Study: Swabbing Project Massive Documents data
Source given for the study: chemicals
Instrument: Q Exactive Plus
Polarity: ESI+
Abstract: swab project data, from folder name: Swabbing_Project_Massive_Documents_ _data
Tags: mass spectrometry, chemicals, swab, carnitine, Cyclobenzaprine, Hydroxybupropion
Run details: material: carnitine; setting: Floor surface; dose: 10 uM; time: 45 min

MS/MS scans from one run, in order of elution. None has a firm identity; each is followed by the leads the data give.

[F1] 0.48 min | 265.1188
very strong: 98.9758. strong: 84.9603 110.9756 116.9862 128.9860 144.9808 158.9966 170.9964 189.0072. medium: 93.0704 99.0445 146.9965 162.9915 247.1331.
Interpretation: Ion formula C13H17N2O4+; adduct and structure open. A better scan would help confirm this. Much of the strong signal is not assigned to this ion.

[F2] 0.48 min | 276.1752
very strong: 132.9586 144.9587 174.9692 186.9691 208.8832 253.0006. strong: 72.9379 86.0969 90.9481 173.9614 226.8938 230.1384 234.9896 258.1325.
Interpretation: Likely inorganic or metal-containing ion. A better scan would help confirm this.

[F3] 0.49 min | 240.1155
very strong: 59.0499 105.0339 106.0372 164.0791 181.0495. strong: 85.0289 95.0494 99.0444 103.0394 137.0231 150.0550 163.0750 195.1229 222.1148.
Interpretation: Likely metal adduct ion. A better scan would help confirm this.

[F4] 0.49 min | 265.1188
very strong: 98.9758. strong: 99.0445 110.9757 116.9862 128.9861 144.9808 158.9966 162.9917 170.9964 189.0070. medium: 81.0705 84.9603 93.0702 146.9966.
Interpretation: Ion formula C13H17N2O4+; adduct and structure open. A better scan would help confirm this. Much of the strong signal is not assigned to this ion.

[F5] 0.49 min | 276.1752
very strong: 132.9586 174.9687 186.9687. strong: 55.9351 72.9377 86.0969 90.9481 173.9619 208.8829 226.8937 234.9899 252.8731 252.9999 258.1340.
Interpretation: Likely inorganic or metal-containing ion. A better scan would help confirm this.

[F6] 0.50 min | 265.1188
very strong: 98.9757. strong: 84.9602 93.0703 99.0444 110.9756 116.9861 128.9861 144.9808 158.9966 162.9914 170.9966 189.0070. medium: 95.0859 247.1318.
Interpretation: Ion formula C13H17N2O4+; adduct and structure open. A better scan would help confirm this. Much of the strong signal is not assigned to this ion.

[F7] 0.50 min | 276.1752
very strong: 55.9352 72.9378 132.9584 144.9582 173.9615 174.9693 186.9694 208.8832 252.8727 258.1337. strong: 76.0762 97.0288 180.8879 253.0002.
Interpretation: Likely inorganic or metal-containing ion. A better scan would help confirm this.

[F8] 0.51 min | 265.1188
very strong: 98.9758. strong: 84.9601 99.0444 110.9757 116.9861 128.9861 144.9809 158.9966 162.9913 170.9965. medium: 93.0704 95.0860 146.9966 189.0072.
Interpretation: Ion formula C13H17N2O4+; adduct and structure open. A better scan would help confirm this. Much of the strong signal is not assigned to this ion.
